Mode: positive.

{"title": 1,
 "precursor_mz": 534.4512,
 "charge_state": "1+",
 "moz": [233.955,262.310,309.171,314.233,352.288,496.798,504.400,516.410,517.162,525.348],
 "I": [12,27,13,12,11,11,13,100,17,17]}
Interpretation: Best ion formula, uncertain: C33H60NO4+. It comes off at 2577 s.

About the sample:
Organism: Homo sapiens
Mass spectrometer: LTQ Orbitrap Velos
Material: cultured lung cells, lipid extract
Extract: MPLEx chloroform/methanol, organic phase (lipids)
Time: 36 h
Treatment: mock infection
Strain: Calu-3
Method: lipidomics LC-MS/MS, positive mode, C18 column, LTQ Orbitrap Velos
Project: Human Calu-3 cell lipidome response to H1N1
Keywords: omics, lipidomics, H7N9
